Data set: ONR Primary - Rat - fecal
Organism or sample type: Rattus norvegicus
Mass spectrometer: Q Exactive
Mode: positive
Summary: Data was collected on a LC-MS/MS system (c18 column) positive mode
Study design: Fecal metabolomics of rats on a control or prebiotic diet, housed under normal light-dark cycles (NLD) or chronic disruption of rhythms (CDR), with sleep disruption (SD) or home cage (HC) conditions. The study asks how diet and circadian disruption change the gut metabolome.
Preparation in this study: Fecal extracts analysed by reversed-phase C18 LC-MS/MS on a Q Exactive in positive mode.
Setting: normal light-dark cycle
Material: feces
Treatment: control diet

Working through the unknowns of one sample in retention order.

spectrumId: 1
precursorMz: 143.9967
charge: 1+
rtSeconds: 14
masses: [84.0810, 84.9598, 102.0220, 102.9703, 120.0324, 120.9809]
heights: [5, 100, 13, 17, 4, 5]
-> Likely inorganic or metal-containing ion. (p = 0.80)

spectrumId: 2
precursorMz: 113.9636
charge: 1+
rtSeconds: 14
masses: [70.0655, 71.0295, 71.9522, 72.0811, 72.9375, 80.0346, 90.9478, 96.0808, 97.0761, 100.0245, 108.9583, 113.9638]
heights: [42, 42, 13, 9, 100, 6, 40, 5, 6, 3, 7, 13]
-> Reads as iron adduct ion (FeC2H4NO+). (p = 0.97)

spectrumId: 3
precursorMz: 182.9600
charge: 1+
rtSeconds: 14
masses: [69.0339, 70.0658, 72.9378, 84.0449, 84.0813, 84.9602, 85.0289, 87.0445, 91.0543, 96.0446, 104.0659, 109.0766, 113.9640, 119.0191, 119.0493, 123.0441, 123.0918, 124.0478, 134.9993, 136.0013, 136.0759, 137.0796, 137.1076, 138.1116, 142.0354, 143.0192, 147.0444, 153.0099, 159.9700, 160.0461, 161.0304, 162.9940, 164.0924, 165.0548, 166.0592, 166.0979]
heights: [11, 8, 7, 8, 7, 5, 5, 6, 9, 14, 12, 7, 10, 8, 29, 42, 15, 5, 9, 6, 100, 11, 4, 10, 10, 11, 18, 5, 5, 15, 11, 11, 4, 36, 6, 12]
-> No formula scored well. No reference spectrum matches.

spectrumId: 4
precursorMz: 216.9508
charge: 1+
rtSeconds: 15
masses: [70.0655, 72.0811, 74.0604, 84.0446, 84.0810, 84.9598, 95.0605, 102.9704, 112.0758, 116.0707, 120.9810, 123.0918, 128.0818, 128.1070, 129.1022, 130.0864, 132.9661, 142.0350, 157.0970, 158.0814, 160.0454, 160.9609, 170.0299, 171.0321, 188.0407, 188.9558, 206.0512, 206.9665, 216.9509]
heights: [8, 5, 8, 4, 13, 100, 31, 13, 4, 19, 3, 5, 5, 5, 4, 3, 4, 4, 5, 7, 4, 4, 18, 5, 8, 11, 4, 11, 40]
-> Likely inorganic or metal-containing ion. This scan alone may not settle the call. (p = 0.78)

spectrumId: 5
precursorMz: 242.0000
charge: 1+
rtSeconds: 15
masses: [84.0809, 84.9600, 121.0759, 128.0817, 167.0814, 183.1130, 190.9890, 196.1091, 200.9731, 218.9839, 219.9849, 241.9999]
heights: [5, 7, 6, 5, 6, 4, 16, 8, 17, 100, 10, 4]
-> Likely inorganic or metal-containing ion. (p = 0.80)

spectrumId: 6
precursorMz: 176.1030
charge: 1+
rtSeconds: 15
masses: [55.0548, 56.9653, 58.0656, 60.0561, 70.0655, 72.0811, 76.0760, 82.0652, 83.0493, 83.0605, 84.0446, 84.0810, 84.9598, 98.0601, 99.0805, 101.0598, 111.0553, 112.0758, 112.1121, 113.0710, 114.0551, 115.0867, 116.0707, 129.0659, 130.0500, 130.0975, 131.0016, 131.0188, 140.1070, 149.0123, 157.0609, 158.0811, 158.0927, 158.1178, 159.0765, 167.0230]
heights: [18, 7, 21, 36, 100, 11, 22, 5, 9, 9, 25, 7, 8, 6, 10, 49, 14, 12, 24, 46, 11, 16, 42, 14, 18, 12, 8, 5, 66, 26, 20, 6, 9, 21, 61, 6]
ion: ["C4H7+", null, "C3H8N+", null, "C4H8N+", "C4H10N+", "C3H10NO+", "C5H8N+ (loss of CH6N2O3)", "C5H7O+ (loss of CH7N3O2)", "C4H7N2+ (loss of C2H7NO3)", "C4H6NO+ (loss of C2H8N2O2)", "C5H10N+ (loss of CH4N2O3)", null, "C5H8NO+ (loss of CH6N2O2)", null, "C5H9O2+ (loss of CH5N3O)", "C5H7N2O+ (loss of CH7NO2)", null, null, "C5H9N2O+ (loss of CH5NO2)", "C5H8NO2+ (loss of CH6N2O)", "C5H11N2O+ (loss of CH3NO2)", "C5H10NO2+ (loss of CH4N2O)", "C5H9N2O2+ (loss of CH5NO)", "C5H8NO3+ (loss of CH6N2)", "C5H12N3O+ (loss of CH2O2)", null, null, null, null, null, null, "C6H12N3O2+ (loss of H2O)", null, "C6H11N2O3+ (loss of NH3)", null]
-> [M+H]+ of C6H13N3O3; a weak lead is Citrulline, NC(=O)NCCCC(N)C(=O)O or something close to it. (p = 0.51).
Structure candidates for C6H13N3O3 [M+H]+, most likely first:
Citrulline, NC(=O)NCCCC(N)C(=O)O: 0.34
5-Guanidino-2-hydroxypentanoic acid, N=C(N)NCCCC(O)C(=O)O: 0.03
something else: 0.63

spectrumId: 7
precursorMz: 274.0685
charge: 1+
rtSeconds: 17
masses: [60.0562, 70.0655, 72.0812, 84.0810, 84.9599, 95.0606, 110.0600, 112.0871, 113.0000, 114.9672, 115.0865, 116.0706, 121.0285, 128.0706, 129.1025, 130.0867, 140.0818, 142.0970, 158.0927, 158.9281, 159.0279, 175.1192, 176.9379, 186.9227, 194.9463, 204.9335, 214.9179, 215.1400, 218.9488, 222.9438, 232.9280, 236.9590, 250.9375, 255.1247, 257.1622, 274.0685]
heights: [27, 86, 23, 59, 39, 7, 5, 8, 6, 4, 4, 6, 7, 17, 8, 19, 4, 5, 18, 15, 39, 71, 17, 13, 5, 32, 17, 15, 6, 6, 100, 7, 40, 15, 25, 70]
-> Fragments with one fitting formula: 130.0867 C6H12NO2+, 129.1025 C6H13N2O+, 128.0706 C6H10NO2+, 116.0706 C5H10NO2+, 112.0871 C5H10N3+, 95.0606 C5H7N2+, 84.0810 C5H10N+, 72.0812 C4H10N+, 70.0655 C4H8N+. No formula scored well. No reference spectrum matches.

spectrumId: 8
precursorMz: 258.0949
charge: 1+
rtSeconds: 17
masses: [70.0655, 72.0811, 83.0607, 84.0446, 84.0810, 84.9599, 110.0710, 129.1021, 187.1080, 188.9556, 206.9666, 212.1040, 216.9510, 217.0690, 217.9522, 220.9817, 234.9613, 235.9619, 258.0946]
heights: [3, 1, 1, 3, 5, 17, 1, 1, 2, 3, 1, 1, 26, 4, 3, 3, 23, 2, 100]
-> Fragments with one fitting formula: 84.0810 C5H10N+, 84.0446 C4H6NO+, 70.0655 C4H8N+. No formula scored well. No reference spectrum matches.

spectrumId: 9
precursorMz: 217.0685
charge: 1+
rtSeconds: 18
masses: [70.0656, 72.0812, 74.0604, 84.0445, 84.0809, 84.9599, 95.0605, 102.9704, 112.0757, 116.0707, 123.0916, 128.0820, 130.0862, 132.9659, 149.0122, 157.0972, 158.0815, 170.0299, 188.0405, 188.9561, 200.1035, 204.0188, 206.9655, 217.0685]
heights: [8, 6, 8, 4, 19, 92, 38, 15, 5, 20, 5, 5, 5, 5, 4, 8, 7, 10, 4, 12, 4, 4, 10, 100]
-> Fragments with one fitting formula: 112.0757 C6H10NO+, 95.0605 C5H7N2+, 74.0604 C3H8NO+, 70.0656 C4H8N+. No formula scored well. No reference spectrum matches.

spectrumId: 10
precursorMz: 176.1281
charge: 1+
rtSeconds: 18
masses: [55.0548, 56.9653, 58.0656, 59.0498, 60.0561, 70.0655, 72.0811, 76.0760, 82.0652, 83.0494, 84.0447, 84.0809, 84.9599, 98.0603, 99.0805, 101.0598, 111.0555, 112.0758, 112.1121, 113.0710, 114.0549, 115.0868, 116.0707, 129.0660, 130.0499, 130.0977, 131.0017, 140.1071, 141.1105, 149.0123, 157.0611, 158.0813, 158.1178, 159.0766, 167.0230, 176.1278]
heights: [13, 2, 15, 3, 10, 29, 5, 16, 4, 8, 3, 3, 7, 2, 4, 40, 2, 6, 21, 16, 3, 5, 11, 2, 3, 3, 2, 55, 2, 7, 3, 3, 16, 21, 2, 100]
ion: ["C4H7+", null, "C3H8N+", "C3H7O+", null, "C4H8N+", "C4H10N+", "C3H10NO+", "C5H8N+ (loss of C3H10O3)", "C5H7O+ (loss of C3H11NO2)", "C4H6NO+ (loss of C4H12O2)", "C5H10N+ (loss of C3H8O3)", null, null, "C6H11O+ (loss of C2H7NO2)", "C5H9O2+ (loss of C3H9NO)", null, "C6H10NO+ (loss of C2H8O2)", "C7H14N+ (loss of CH2O2 + H2O)", null, "C5H8NO2+ (loss of C3H10O)", null, "C5H10NO2+ (loss of C3H8O)", null, null, null, null, "C8H14NO+ (loss of 2 H2O)", null, null, null, null, "C8H16NO2+ (loss of H2O)", null, null, "C8H18NO3+ (precursor)"]
-> Tentatively 5-(2-hydroxypropylamino)pentanoic acid, CC(O)CNCCCCC(=O)O (C8H17NO3, [M+H]+). (p = 0.61).
Structure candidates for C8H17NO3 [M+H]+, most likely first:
5-(2-hydroxypropylamino)pentanoic acid, CC(O)CNCCCCC(=O)O: 0.61
5-(3-hydroxypropylamino)pentanoic acid, O=C(O)CCCCNCCCO: 0.09
something else: 0.30

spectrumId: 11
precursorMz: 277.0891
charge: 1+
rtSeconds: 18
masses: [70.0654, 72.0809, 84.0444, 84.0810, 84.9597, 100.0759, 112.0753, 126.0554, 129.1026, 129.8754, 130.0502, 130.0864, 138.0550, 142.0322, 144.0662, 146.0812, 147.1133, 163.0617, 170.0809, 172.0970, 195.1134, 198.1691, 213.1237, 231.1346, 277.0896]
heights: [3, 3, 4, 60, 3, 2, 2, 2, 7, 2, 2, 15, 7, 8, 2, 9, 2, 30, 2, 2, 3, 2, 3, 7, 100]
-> Fragments with one fitting formula: 146.0812 C6H12NO3+, 138.0550 C7H8NO2+, 130.0864 C6H12NO2+, 129.1026 C6H13N2O+, 84.0810 C5H10N+, 84.0444 C4H6NO+. No formula scored well. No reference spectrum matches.

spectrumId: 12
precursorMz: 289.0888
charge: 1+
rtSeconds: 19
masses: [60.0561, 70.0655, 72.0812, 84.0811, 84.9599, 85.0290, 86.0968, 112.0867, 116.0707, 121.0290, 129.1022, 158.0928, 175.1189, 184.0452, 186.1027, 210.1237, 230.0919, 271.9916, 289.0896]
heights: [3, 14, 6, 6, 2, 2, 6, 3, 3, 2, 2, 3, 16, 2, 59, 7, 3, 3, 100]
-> Fragments with one fitting formula: 112.0867 C5H10N3+, 86.0968 C5H12N+, 84.0811 C5H10N+, 72.0812 C4H10N+, 70.0655 C4H8N+. No formula scored well. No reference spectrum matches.

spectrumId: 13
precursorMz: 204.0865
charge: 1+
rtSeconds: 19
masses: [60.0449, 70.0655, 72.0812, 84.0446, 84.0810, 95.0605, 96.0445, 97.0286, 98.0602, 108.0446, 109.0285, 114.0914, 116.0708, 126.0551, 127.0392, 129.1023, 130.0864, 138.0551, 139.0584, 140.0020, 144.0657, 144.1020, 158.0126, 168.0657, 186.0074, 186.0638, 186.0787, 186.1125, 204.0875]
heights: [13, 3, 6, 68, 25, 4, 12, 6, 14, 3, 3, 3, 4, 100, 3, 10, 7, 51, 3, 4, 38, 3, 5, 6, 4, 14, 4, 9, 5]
ion: ["C2H6NO+", null, "C4H10N+", "C4H6NO+", "C5H10N+", null, "C5H6NO+", "C5H5O2+", "C5H8NO+", null, null, null, "C5H10NO2+ (loss of C3H4O3)", "C6H8NO2+ (loss of C2H6O3)", null, null, "C6H12NO2+ (loss of C2H2O3)", "C7H8NO2+ (loss of CH6O3)", null, null, "C6H10NO3+ (loss of C2H4O2)", null, null, "C8H10NO3+ (loss of 2 H2O)", null, null, null, null, "C8H14NO5+ (precursor)"]
-> [M+H-H2O]+ of C8H15NO6; probably N-acetylglucosamine, CC(=O)NC1C(O)OC(CO)C(O)C1O or a near isomer. (p = 0.75).
Structure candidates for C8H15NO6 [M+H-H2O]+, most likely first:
N-acetylglucosamine, CC(=O)NC1C(O)OC(CO)C(O)C1O: 0.44
N-Acetyl-D-Mannosamine, CC(=O)NC(C=O)C(O)C(O)C(O)CO: 0.05
something else: 0.51

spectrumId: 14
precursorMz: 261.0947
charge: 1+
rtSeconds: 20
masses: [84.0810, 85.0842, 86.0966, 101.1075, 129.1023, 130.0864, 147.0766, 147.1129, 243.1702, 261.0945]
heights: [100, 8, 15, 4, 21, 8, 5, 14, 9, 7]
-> Fragments with one fitting formula: 130.0864 C6H12NO2+, 129.1023 C6H13N2O+, 86.0966 C5H12N+, 84.0810 C5H10N+. No formula scored well. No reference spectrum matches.

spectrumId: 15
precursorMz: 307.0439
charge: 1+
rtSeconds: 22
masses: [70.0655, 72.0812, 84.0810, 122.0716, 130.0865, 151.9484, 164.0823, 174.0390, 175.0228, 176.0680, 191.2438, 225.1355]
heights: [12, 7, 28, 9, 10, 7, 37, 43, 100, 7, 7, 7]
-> Fragments with one fitting formula: 130.0865 C6H12NO2+, 84.0810 C5H10N+, 72.0812 C4H10N+, 70.0655 C4H8N+. Tentative formulas, best first: C8H12N4O7P+ 0.32. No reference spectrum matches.

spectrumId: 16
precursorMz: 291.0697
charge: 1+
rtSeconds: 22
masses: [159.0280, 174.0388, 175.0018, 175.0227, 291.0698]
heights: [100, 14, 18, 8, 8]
ion: ["C5H4N4NaO+", null, null, "C5H4N4NaO2+", "C10H12N4NaO5+ (precursor)"]
-> [M+Na]+ of C10H12N4O5, probably Inosine, O=c1nc[nH]c2c1ncn2C1OC(CO)C(O)C1O. Class: Purine nucleosides. (p = 0.81).
Structure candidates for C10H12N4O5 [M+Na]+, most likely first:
Inosine, O=c1nc[nH]c2c1ncn2C1OC(CO)C(O)C1O: 0.81
something else: 0.19
